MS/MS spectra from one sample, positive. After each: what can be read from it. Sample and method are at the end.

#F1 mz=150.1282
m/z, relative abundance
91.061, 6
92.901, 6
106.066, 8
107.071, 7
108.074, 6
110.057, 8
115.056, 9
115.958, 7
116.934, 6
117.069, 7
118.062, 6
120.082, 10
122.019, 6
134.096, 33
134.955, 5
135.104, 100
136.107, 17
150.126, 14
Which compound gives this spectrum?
Best ion formula, uncertain: C10H16N+. This scan alone may not settle the call. Confidence 0.89. Observed at 94 s.
Assigned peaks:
  106.066 C7H8N+ loss of C3H8
  120.082 C8H10N+ loss of C2H6
  134.096 C9H12N+ loss of CH4
  150.126 C10H16N+ (precursor)

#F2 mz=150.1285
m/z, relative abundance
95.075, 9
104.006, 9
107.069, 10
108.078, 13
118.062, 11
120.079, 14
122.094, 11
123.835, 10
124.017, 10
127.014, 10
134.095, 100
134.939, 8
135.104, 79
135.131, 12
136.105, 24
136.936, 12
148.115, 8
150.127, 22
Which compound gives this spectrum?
The ion is C10H16N+. This scan alone may not settle the call. Confidence 0.97. Observed at 127 s.
Assigned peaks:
  120.079 C8H10N+ loss of C2H6
  134.095 C9H12N+ loss of CH4
  150.127 C10H16N+ (precursor)

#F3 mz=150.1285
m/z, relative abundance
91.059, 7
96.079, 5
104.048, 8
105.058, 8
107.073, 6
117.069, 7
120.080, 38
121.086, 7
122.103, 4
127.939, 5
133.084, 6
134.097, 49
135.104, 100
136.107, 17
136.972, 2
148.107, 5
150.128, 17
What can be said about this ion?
The ion is C10H16N+. Likely class: Pyridines and derivatives. This scan alone may not settle the call. Confidence 0.92. Observed at 163 s.
Assigned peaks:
  96.079 C6H10N+ loss of C4H6
  120.080 C8H10N+ loss of C2H6
  134.097 C9H12N+ loss of CH4
  150.128 C10H16N+ (precursor)

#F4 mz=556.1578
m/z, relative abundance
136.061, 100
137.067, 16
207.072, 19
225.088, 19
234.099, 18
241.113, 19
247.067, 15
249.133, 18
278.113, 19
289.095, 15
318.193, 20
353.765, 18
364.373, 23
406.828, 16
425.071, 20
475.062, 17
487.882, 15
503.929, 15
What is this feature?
Best ion formula, uncertain: C20H27N7O10P+. Confidence 0.60. Observed at 163 s.
Assigned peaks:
  207.072 C5H11N4O5+
  318.193 C16H24N5O2+
Ranked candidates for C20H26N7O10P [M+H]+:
  Cc1cn(C2CC(OP(=O)(O)OCC3OC(n4cnc5c(N)ncnc54)CC3O)C(CO)O2)c(=O)[nH]c1=O 0.45
  none of these 0.55

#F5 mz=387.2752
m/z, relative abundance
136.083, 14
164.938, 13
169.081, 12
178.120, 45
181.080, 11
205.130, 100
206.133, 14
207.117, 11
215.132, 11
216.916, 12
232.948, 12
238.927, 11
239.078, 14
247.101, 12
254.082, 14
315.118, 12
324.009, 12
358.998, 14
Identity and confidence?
The ion is C20H36N4NaO2+. This scan alone may not settle the call. Confidence 0.92. Observed at 220 s.
Assigned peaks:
  136.083 C5H11N3Na+
  178.120 C9H17NNaO+
  205.130 C10H18N2NaO+

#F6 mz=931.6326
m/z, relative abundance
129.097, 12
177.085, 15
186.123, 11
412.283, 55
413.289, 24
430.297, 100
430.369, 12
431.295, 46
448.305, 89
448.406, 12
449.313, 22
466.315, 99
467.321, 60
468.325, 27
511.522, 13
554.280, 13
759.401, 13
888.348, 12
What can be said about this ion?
Best ion formula, uncertain: C52H87N2O12+. Confidence 0.81. Observed at 282 s.
Assigned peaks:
  177.085 C6H13N2O4+
  412.283 C26H38NO3+
  430.297 C26H40NO4+
  430.369 C28H48NO2+

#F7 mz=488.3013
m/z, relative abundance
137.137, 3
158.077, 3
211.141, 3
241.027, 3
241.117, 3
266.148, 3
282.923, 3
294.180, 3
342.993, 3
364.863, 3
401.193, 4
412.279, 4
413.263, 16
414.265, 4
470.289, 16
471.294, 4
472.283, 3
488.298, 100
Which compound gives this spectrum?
[M+Na]+ of C26H43NO6; a weak lead is glycocholic acid, CC(CCC(=O)NCC(=O)O)C1CCC2C3C(O)CC4CC(O)CCC4(C)C3CC(O)C12C or something close to it. Confidence 0.57. Observed at 282 s.
Assigned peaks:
  158.077 C5H13NNaO3+
  401.193 C21H30NaO6+ loss of C5H13N
  413.263 C24H38NaO4+ loss of C2H5NO2
  470.289 C26H41NNaO5+ loss of H2O
  488.298 C26H43NNaO6+ (precursor)

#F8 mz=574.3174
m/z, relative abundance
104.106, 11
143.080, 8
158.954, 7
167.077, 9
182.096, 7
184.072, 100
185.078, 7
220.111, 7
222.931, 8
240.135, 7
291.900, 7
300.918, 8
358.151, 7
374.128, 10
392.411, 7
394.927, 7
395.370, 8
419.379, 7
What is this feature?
Best ion formula, uncertain: C28H49NO9P+. This scan alone may not settle the call. Confidence 0.68. Observed at 289 s.
Assigned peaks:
  104.106 C5H14NO+
  182.096 C13H12N+
  184.072 C5H15NO4P+
  240.135 C9H23NO4P+

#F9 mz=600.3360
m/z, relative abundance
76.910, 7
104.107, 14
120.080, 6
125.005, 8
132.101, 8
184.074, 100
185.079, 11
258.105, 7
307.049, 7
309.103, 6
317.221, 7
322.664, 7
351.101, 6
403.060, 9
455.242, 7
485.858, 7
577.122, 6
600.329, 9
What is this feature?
Best ion formula, uncertain: C30H51NO9P+. This scan alone may not settle the call. Confidence 0.78. Observed at 303 s.
Assigned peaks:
  104.107 C5H14NO+
  120.080 C8H10N+
  132.101 C6H14NO2+
  307.049 C18H12O3P+
  317.221 C17H34O3P+
  600.329 C30H51NO9P+ (precursor)

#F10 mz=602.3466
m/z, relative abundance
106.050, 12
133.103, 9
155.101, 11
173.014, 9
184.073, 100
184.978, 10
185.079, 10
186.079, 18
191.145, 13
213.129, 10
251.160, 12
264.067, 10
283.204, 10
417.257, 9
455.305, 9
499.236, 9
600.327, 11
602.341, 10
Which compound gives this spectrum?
Tentatively the lipid PC 22:4;O (C30H52NO9P, [M+H]+). Confidence 0.57. Observed at 307 s.
Assigned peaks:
  106.050 C3H8NO3+
  133.103 C10H13+
  184.073 C5H15NO4P+
  191.145 C13H19O+
  213.129 C15H17O+
  264.067 C16H10NO3+
  417.257 C18H42O8P+
  602.341 C30H53NO9P+ (precursor)

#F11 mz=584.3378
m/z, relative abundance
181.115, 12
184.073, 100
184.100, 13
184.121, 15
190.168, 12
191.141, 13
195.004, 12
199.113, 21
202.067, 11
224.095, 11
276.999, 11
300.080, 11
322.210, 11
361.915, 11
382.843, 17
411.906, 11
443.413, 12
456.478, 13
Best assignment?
Tentatively the lipid PC 22:4;O (C30H52NO9P, [M+H-H2O]+). This scan alone may not settle the call. Confidence 0.54. Observed at 318 s.
Assigned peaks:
  184.073 C5H15NO4P+
  191.141 C13H19O+
  195.004 C5H8O6P+
  199.113 C14H15O+
  202.067 C15H8N+

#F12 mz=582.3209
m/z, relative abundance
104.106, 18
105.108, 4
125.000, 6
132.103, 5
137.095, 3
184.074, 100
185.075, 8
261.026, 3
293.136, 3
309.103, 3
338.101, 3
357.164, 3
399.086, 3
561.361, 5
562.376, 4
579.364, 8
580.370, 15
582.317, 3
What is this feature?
Tentatively the lipid PC 22:5;O (C30H50NO9P, [M+H-H2O]+). Confidence 0.54. Observed at 326 s.
Assigned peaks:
  104.106 C5H14NO+
  125.000 C2H6O4P+
  132.103 C6H14NO2+
  582.317 C30H49NO8P+ (precursor)

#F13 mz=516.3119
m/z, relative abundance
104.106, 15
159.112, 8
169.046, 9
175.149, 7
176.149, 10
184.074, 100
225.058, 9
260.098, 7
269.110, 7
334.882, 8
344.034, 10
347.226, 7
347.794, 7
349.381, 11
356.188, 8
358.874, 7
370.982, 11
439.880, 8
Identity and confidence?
Best ion formula, uncertain: C26H47NO7P+. This scan alone may not settle the call. Confidence 0.76. Observed at 331 s.
Assigned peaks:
  104.106 C5H14NO+
  175.149 C13H19+

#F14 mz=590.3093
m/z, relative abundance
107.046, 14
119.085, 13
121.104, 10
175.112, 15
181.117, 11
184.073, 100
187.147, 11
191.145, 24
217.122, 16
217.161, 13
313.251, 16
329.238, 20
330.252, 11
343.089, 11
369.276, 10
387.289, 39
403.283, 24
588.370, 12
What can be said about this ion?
C28H49NO10P+; most likely C28H48NO10P as [M+H]+. No structure assigned. This scan alone may not settle the call. Confidence 0.79. Observed at 338 s.
Assigned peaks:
  119.085 C9H11+
  175.112 C12H15O+
  184.073 C5H15NO4P+
  187.147 C14H19+
  191.145 C13H19O+
  217.122 C14H17O2+
  217.161 C15H21O+
  313.251 C22H33O+
  387.289 C25H39O3+
  403.283 C25H39O4+
Ranked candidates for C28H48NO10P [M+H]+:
  CCCCCc1oc(C=CCCCCCCCCC(=O)OCC(O)COP(=O)(O)OCC(N)C(=O)O)c(C)c1C (in silico) 0.12
  none of these 0.88

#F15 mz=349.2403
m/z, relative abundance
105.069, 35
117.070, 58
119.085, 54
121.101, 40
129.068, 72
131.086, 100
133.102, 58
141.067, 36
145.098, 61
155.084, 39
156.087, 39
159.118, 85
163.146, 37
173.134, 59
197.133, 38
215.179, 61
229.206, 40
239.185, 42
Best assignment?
Best ion formula, uncertain: C21H33O4+. Confidence 0.85. Observed at 342 s.
Assigned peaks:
  105.069 C8H9+
  117.070 C9H9+
  119.085 C9H11+
  121.101 C9H13+
  129.068 C10H9+
  131.086 C10H11+
  133.102 C10H13+
  155.084 C12H11+
  159.118 C12H15+
  163.146 C12H19+
  173.134 C13H17+
  215.179 C16H23+

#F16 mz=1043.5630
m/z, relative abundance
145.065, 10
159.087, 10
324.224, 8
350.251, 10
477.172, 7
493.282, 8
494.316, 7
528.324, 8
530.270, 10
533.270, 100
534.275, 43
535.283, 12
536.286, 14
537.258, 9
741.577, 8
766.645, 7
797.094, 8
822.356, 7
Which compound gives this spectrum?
Best ion formula, uncertain: C54H84NaO18+. This ion alone may not settle the call. Some main peaks are unassigned, so the spectrum may be mixed. Observed at 342 s.

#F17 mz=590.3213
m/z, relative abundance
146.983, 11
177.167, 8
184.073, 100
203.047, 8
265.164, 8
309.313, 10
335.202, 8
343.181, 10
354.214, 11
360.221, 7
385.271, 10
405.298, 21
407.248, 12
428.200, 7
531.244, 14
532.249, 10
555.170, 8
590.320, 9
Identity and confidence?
Best ion formula, uncertain: C30H50NNaO7P+. Likely class: Glycerophospholipids. This scan alone may not settle the call. Confidence 0.88. Observed at 362 s.
Assigned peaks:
  309.313 C21H41O+
  354.214 C17H34NNaO3P+
  531.244 C27H41NaO7P+ loss of C3H9N
  532.249 C26H40NNaO7P+ loss of C4H10
  590.320 C30H50NNaO7P+ (precursor)

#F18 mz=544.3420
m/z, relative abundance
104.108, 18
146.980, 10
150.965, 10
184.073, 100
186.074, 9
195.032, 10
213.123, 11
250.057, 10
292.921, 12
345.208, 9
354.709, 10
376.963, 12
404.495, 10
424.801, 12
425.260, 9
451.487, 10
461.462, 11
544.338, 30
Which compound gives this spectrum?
C28H51NO7P+; most likely C28H50NO7P as [M+H]+. No structure assigned. This scan alone may not settle the call. Confidence 0.73. Observed at 362 s.
Assigned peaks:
  104.108 C5H14NO+
  184.073 C5H15NO4P+
  213.123 C8H22O4P+
  544.338 C28H51NO7P+ (precursor)

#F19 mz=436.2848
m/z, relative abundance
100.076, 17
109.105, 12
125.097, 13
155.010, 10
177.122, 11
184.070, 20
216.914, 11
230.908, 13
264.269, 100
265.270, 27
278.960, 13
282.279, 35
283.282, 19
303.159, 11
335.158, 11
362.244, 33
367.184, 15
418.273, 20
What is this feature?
Best ion formula, uncertain: C21H43NO6P+. This scan alone may not settle the call. Confidence 0.80. Observed at 363 s.
Assigned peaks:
  100.076 C5H10NO+
  125.097 C8H13O+
  155.010 C3H8O5P+
  264.269 C18H34N+
  282.279 C18H36NO+
  335.158 C15H28O6P+
  362.244 C18H37NO4P+ loss of C3H6O2
  418.273 C21H41NO5P+ loss of H2O

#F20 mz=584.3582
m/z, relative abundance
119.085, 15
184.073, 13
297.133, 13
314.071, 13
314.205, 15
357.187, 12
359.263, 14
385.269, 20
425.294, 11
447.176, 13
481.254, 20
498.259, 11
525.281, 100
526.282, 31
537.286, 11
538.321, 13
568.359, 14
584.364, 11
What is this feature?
[M+Na]+ of C32H51NO7; a weak lead is LDGCC 22:6, CCC=CCC=CCC=CCC=CCC=CCC=CCCC(=O)OCC(O)COC(OCC[N+](C)(C)C)C(=O)[O-] or something close to it. This ion alone may not settle the call. Confidence 0.53. Observed at 365 s.
Assigned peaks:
  119.085 C9H11+
  184.073 C10H11NNaO+
  481.254 C27H38NaO6+
  525.281 C29H42NaO7+ loss of C3H9N

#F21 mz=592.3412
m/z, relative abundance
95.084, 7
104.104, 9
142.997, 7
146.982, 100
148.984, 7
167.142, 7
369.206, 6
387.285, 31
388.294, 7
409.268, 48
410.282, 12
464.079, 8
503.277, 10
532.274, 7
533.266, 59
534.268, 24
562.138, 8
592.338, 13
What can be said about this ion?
Probably LPC 22:5, C30H52NO7P, as [M+Na]+. This scan alone may not settle the call. Confidence 0.73. Observed at 367 s.
Assigned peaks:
  532.274 C27H44NNaO6P+ loss of C3H8O
  533.266 C27H43NaO7P+ loss of C3H9N
  592.338 C30H52NNaO7P+ (precursor)

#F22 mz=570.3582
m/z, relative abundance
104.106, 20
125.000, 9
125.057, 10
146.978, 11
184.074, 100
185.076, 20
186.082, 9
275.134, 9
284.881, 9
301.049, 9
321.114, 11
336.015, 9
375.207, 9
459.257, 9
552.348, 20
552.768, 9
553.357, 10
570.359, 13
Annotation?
Probably LPC 22:5, C30H52NO7P, as [M+H]+. Confidence 0.74. Observed at 373 s.
Assigned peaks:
  104.106 C5H14NO+
  125.000 C2H6O4P+
  552.348 C30H51NO6P+ loss of H2O
  570.359 C30H53NO7P+ (precursor)

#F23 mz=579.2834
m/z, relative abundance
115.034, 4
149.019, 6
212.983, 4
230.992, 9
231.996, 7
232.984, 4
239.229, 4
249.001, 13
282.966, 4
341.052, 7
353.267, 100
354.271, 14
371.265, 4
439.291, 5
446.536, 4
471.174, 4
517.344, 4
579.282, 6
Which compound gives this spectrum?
Tentatively the lipid SQMG 16:0 (C25H48O11S, [M+Na]+). Confidence 0.70. Observed at 378 s.
Assigned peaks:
  371.265 C21H39O3S+
  439.291 C21H43O9+
  579.282 C25H48NaO11S+ (precursor)

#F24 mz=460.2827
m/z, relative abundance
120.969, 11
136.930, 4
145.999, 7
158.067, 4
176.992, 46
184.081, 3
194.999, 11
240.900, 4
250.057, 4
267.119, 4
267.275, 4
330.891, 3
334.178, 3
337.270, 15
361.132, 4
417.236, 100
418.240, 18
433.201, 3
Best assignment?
Tentatively the lipid LPE O-16:1 (C21H44NO6P, [M+Na]+). Confidence 0.58. Observed at 383 s.
Assigned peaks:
  120.969 C2H2O4P+
  176.992 C3H7NaO5P+
  337.270 C19H38NaO3+
  417.236 C19H39NaO6P+ loss of C2H5N

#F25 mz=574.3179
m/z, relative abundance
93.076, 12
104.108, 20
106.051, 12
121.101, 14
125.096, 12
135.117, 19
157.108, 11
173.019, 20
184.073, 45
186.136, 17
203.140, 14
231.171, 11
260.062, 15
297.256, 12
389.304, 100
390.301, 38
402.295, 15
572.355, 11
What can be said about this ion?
Tentatively the lipid LPS 22:4 (C28H48NO9P, [M+H]+). This scan alone may not settle the call. Confidence 0.57. Observed at 389 s.
Assigned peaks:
  104.108 C5H14NO+
  106.051 C3H8NO3+
  121.101 C9H13+
  125.096 C8H13O+
  135.117 C10H15+
  184.073 C5H15NO4P+
  297.256 C22H33+
  389.304 C25H41O3+
  390.301 C24H40NO3+

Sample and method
Species: Acropora yongei
Instrument: maXis
Study design: Acropora yongei corals were examined for changes in platelet-activating factor (PAF) and related lipids under tissue growth, shading versus higher UV light, and competitive interactions.
Extract: 70% methanol
Material: coral tissue extract
Method: C18 UPLC, positive ESI, maXis Q-TOF
Dataset: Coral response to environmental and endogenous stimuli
